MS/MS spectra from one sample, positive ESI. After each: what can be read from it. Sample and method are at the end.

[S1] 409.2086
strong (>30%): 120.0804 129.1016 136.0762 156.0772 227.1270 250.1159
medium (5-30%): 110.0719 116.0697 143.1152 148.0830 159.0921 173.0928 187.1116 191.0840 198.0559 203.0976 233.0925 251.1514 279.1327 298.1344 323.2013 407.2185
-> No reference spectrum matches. No confident formula. Low-mass fragments fit 136.0762 C8H10NO+, 120.0804 C8H10N+, 116.0697 C5H10NO2+. Retention 184 s.

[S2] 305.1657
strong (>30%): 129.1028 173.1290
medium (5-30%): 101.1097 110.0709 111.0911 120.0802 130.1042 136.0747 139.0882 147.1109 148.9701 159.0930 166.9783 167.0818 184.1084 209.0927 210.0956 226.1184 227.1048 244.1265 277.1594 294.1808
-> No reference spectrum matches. No confident formula. Low-mass fragments fit 129.1028 C6H13N2O+, 120.0802 C8H10N+, 111.0911 C6H11N2+. Retention 185 s.

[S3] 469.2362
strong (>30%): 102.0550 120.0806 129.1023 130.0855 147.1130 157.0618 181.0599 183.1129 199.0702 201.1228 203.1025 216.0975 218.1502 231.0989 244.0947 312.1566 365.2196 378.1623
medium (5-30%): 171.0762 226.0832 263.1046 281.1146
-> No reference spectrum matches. No confident formula. Low-mass fragments fit 120.0806 C8H10N+, 102.0550 C4H8NO2+. Retention 191 s.

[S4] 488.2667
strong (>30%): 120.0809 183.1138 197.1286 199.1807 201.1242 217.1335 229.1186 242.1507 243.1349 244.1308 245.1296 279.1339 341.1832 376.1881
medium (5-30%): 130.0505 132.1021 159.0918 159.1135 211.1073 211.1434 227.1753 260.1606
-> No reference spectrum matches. No confident formula. Low-mass fragments fit 132.1021 C6H14NO2+, 130.0505 C5H8NO3+, 120.0809 C8H10N+. Retention 191 s.

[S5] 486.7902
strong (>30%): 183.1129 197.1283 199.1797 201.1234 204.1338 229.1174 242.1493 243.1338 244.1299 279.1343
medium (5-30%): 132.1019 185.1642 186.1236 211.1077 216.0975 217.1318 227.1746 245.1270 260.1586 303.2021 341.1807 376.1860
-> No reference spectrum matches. No confident formula. Retention 192 s.

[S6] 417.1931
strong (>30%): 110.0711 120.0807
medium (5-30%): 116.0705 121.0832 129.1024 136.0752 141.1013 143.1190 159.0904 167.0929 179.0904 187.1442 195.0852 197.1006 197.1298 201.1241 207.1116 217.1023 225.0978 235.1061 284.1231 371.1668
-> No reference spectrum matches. No confident formula. Low-mass fragments fit 120.0807 C8H10N+, 116.0705 C5H10NO2+. Retention 194 s.

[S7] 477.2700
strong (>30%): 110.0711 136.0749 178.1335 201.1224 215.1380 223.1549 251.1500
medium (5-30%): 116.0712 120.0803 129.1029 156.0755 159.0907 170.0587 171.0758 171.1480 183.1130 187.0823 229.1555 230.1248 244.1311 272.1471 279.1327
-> C24H37N4O6+; most likely C24H36N4O6 as [M+H]+. No structure assigned. This scan alone may not settle the call. Retention 195 s.
Possible structures for C24H36N4O6 [M+H]+ (probability): CC(C)C(N)C(=O)NC(C(=O)NC(Cc1ccc(O)cc1)C(=O)N1CCCC1C(=O)O)C(C)C (in silico): 0.19; not listed: 0.81
Fragment ions: 279.1327: C14H19N2O4+ (C10H18N2O2 lost); 229.1555: C11H21N2O3+; 215.1380: C10H19N2O3+; 201.1224: C9H17N2O3+; 187.0823: C6H11N4O3+; 183.1130: C9H15N2O2+; 178.1335: C10H16N3+; 171.1480: C9H19N2O+; 171.0758: C7H11N2O3+; 159.0907: C10H11N2+; 156.0755: C6H10N3O2+; 136.0749: C8H10NO+; 129.1029: C6H13N2O+; 120.0803: C8H10N+; 116.0712: C5H10NO2+; 110.0711: C5H8N3+

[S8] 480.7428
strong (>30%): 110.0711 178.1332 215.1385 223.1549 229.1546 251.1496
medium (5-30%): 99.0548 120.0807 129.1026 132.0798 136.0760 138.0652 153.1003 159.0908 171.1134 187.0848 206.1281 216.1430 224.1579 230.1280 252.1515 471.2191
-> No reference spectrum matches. No confident formula. Low-mass fragments fit 159.0908 C10H11N2+, 136.0760 C8H10NO+, 129.1026 C6H13N2O+, 120.0807 C8H10N+, 99.0548 C4H7N2O+. Retention 195 s.

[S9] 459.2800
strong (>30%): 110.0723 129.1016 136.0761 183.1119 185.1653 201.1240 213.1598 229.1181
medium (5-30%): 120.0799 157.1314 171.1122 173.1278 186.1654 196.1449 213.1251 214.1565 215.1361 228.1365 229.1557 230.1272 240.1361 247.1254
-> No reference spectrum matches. No confident formula. Low-mass fragments fit 136.0761 C8H10NO+. Retention 200 s.

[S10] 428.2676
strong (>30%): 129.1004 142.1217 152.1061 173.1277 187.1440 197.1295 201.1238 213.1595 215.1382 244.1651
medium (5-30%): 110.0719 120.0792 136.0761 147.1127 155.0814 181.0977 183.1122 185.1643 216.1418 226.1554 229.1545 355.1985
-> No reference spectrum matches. No confident formula. Low-mass fragments fit 136.0761 C8H10NO+. Retention 202 s.

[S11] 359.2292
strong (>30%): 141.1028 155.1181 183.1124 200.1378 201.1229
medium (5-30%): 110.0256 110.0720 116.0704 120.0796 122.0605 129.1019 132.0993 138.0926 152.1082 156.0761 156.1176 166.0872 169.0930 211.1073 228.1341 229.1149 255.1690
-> [M+H]+ of C16H30N4O5; a weak lead is Asn-Ile-Leu, CCC(C)C(NC(=O)C(N)CC(N)=O)C(=O)NC(CC(C)C)C(=O)O or something close to it. Class: Polypeptides. Retention 203 s.
Fragment ions: 255.1690: C13H23N2O3+ (C3H8N2O2 lost); 228.1341: C10H18N3O3+ (C6H13NO2 lost); 211.1073: C10H15N2O3+ (C6H16N2O2 lost); 201.1229: C9H17N2O3+ (C7H14N2O2 lost); 200.1378: C9H18N3O2+ (C7H13NO3 lost); 183.1124: C9H15N2O2+ (C7H16N2O3 lost); 156.0761: C6H10N3O2+; 155.1181: C8H15N2O+; 141.1028: C7H13N2O+; 129.1019: C6H13N2O+; 122.0605: C7H8NO+; 120.0796: C8H10N+; 116.0704: C5H10NO2+; 110.0720: C5H8N3+

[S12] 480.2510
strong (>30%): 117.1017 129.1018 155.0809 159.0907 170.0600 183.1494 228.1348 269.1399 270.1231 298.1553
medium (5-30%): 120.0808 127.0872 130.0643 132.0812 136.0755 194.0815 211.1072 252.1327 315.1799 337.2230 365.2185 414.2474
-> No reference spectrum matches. No confident formula. Low-mass fragments fit 132.0812 C9H10N+, 130.0643 C9H8N+, 127.0872 C6H11N2O+, 120.0808 C8H10N+, 117.1017 C5H13N2O+. Retention 203 s.

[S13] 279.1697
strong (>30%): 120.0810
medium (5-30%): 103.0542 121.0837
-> [M+H]+ of C15H22N2O3; a weak lead is 2-[[(2S)-2-amino-3-phenylpropanoyl]amino]hexanoic acid, CCCCC(NC(=O)C(N)Cc1ccccc1)C(=O)O or something close to it. Class: Carboxylic acids and derivatives. Retention 204 s.
Fragment ions: 120.0810: C8H10N+ (C7H13NO3 lost); 103.0542: C8H7+ (C7H16N2O3 lost)

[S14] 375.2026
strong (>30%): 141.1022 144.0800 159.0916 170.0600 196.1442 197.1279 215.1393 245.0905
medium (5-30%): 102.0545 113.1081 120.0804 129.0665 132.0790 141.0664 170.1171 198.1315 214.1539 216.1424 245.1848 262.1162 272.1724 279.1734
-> C19H27N4O4+; most likely C19H26N4O4 as [M+H]+. No structure assigned. Retention 204 s.
Possible structures for C19H26N4O4 [M+H]+ (probability): CC(C)CC(NC(=O)C(N)Cc1c[nH]c2ccccc12)C(=O)NCC(=O)O: 0.23; CCC(C)C(NC(=O)C(N)Cc1c[nH]c2ccccc12)C(=O)NCC(=O)O: 0.06; CC(C)CC(N)C(=O)NC(Cc1c[nH]c2ccccc12)C(=O)NCC(=O)O: 0.04; not listed: 0.67
Fragment ions: 279.1734: C18H21N3+•; 245.0905: C13H13N2O3+ (C6H14N2O lost); 215.1393: C10H19N2O3+ (C9H8N2O lost); 214.1539: C10H20N3O2+ (C9H7NO2 lost); 197.1279: C10H17N2O2+ (C9H10N2O2 lost); 196.1442: C10H18N3O+ (C9H9NO3 lost); 170.1171: C9H16NO2+; 170.0600: C11H8NO+; 159.0916: C10H11N2+; 144.0800: C10H10N+; 141.1022: C7H13N2O+; 141.0664: C6H9N2O2+; 129.0665: C5H9N2O2+; 120.0804: C8H10N+; 113.1081: C6H13N2+; 102.0545: C4H8NO2+

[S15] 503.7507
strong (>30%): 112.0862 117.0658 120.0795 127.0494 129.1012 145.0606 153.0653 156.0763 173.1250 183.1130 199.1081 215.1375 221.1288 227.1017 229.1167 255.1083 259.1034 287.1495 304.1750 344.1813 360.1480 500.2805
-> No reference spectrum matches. No confident formula. Low-mass fragments fit 127.0494 C5H7N2O2+, 112.0862 C5H10N3+. Retention 207 s.

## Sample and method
Organisms in the study include: Homo sapiens, Rattus norvegicus
Instrument: maXis
Preparation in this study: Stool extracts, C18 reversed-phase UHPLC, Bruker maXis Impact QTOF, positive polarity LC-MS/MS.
Material: stool
Method: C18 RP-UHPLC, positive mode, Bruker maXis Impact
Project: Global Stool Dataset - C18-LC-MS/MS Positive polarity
